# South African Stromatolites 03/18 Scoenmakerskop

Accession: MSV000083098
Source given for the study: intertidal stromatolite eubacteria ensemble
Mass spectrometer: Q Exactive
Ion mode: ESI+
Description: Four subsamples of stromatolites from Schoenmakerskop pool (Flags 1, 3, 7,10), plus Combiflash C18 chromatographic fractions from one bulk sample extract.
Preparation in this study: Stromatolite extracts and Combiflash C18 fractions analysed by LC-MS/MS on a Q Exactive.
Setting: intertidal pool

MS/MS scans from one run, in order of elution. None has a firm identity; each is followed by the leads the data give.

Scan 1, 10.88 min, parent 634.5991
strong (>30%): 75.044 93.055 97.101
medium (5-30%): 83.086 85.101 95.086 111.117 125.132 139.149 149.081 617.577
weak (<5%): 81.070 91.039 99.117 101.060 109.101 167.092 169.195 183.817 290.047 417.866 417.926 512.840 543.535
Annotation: Fragments with one fitting formula: 139.149 C10H19+, 125.132 C9H17+, 111.117 C8H15+, 97.101 C7H13+, 95.086 C7H11+, 93.055 C3H9O3+, 85.101 C6H13+, 83.086 C6H11+, 75.044 C3H7O2+.

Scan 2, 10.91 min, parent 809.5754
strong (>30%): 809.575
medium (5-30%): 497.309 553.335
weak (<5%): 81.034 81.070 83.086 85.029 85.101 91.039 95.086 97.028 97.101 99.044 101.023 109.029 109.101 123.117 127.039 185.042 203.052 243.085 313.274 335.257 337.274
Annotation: Best ion formula, uncertain: C44H82NaO11+.
Peaks:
  m/z 809.575 C44H82NaO11+ precursor
  m/z 553.335 C28H50NaO9+
  m/z 497.309 C25H46NaO8+
  m/z 335.257 C19H36NaO3+
  m/z 313.274 C19H37O3+
  m/z 243.085 C9H16NaO6+
  m/z 127.039 C6H7O3+
  m/z 109.101 C8H13+
  m/z 101.023 C4H5O3+
  m/z 97.101 C7H13+
  m/z 97.028 C5H5O2+
  m/z 95.086 C7H11+
  m/z 91.039 C3H7O3+
  m/z 85.101 C6H13+
  m/z 85.029 C4H5O2+
  m/z 83.086 C6H11+
  m/z 81.070 C6H9+

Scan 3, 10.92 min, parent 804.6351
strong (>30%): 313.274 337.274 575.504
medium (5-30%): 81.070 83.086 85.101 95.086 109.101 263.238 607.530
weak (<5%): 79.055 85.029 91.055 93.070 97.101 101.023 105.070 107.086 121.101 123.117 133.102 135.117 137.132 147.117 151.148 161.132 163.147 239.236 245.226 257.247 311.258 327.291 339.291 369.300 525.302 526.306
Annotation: Fragments with one fitting formula: 109.101 C8H13+, 95.086 C7H11+, 85.101 C6H13+, 83.086 C6H11+, 81.070 C6H9+.

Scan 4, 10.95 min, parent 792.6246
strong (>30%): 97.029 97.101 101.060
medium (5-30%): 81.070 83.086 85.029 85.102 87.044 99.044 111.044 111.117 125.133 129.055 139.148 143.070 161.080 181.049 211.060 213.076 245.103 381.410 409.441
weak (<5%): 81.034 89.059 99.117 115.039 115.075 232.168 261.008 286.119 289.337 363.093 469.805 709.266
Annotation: Fragments with one fitting formula: 139.148 C10H19+, 129.055 C6H9O3+, 125.133 C9H17+, 111.117 C8H15+, 111.044 C6H7O2+, 101.060 C5H9O2+, 99.044 C5H7O2+, 97.101 C7H13+, 97.029 C5H5O2+, 87.044 C4H7O2+, 85.102 C6H13+, 85.029 C4H5O2+, 83.086 C6H11+, 81.070 C6H9+.

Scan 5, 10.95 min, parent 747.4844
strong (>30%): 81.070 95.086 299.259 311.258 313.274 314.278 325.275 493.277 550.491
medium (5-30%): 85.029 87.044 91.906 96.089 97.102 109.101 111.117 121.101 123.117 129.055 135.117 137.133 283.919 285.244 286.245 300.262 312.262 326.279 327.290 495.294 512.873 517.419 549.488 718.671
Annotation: Fragments with one fitting formula: 137.133 C10H17+, 135.117 C10H15+, 129.055 C6H9O3+, 123.117 C9H15+, 121.101 C9H13+, 111.117 C8H15+, 109.101 C8H13+, 97.102 C7H13+, 95.086 C7H11+, 87.044 C4H7O2+, 85.029 C4H5O2+, 81.070 C6H9+.

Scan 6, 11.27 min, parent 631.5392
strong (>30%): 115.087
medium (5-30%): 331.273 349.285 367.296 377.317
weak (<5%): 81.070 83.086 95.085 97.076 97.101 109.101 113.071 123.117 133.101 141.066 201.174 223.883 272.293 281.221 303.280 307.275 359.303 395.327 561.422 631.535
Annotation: Tentative formulas, best first: C39H71N2O4+, score 0.15. Fragments with one fitting formula: 115.087 C5H11N2O+.

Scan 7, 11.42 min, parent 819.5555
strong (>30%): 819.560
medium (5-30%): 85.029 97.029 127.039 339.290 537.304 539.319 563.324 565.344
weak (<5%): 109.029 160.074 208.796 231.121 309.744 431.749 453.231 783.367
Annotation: Fragments with one fitting formula: 97.029 C5H5O2+, 85.029 C4H5O2+.

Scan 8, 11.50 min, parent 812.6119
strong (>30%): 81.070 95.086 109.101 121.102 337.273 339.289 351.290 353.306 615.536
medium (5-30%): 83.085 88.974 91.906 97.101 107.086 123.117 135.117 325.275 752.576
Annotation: Fragments with one fitting formula: 135.117 C10H15+, 123.117 C9H15+, 121.102 C9H13+, 109.101 C8H13+, 107.086 C8H11+, 97.101 C7H13+, 95.086 C7H11+, 83.085 C6H11+, 81.070 C6H9+.

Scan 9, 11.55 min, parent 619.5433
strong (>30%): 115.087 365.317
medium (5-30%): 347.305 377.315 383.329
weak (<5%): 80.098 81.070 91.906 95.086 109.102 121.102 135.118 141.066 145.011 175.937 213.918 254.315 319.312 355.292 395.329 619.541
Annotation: Tentative formulas, best first: C38H71N2O4+, score 0.16. Fragments with one fitting formula: 115.087 C5H11N2O+.

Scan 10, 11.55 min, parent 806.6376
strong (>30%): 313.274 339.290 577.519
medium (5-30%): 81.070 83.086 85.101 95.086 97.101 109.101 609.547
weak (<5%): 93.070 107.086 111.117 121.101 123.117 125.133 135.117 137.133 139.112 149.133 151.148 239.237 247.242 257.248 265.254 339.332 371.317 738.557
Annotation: Fragments with one fitting formula: 109.101 C8H13+, 97.101 C7H13+, 95.086 C7H11+, 85.101 C6H13+, 83.086 C6H11+, 81.070 C6H9+.

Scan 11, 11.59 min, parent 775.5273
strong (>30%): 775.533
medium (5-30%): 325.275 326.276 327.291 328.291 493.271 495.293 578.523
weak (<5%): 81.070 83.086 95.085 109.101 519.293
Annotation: Fragments with one fitting formula: 109.101 C8H13+, 95.085 C7H11+, 83.086 C6H11+, 81.070 C6H9+.

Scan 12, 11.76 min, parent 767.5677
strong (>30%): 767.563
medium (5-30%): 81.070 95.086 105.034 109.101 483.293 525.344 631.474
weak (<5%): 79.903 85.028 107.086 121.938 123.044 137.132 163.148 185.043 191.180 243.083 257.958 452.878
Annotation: Fragments with one fitting formula: 163.148 C12H19+, 109.101 C8H13+, 95.086 C7H11+, 85.028 C4H5O2+, 81.070 C6H9+.

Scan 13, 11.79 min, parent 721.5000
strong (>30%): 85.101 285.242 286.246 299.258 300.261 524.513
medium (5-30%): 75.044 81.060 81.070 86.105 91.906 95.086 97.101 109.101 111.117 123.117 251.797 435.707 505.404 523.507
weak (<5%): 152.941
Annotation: Fragments with one fitting formula: 123.117 C9H15+, 111.117 C8H15+, 109.101 C8H13+, 97.101 C7H13+, 95.086 C7H11+, 85.101 C6H13+, 81.070 C6H9+, 75.044 C3H7O2+.

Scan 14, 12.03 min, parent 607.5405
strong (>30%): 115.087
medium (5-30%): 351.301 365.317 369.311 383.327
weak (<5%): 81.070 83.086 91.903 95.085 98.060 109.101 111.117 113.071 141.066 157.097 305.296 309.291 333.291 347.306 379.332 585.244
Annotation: C37H71N2O4+; most likely C37H72N2O5 as [M+H-H2O]+. No structure assigned. Class: Carboxylic acids and derivatives.
Peaks:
  m/z 383.327 C22H43N2O3+
  m/z 369.311 C21H41N2O3+
  m/z 365.317 C22H41N2O2+
  m/z 351.301 C21H39N2O2+
  m/z 347.306 C22H39N2O+
  m/z 333.291 C21H37N2O+
  m/z 115.087 C5H11N2O+
Structure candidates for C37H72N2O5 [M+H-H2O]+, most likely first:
  Ornithine-containing lipid, CC(C)CCCCCCCCCCCC(=O)OC(CCCCCCCCCCCC(C)C)CC(=O)NC(CCCN)C(=O)O, p=0.13
  other, p=0.87

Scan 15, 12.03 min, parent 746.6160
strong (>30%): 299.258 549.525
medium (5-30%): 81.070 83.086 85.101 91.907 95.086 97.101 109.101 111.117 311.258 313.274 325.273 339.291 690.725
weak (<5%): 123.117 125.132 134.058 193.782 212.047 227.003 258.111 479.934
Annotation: Tentative formulas, best first: C42H84NO9+, score 0.63. Top candidate: [M+H]+ of C42H83NO9. If C42H84NO9+: main product ions: 549.525 C36H69O3+, 339.291 C21H39O3+, 313.274 C19H37O3+, 311.258 C19H35O3+, 299.258 C18H35O3+, 111.117 C8H15+, 109.101 C8H13+, 97.101 C7H13+, 95.086 C7H11+, 85.101 C6H13+, 83.086 C6H11+, 81.070 C6H9+.

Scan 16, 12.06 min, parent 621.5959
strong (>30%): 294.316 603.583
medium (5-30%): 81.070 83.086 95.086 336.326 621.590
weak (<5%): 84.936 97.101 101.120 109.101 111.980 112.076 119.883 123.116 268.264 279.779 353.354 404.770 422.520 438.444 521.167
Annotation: Tentative formulas, best first: C39H77N2O3+, score 0.41. Fragments with one fitting formula: 95.086 C7H11+, 83.086 C6H11+, 81.070 C6H9+.
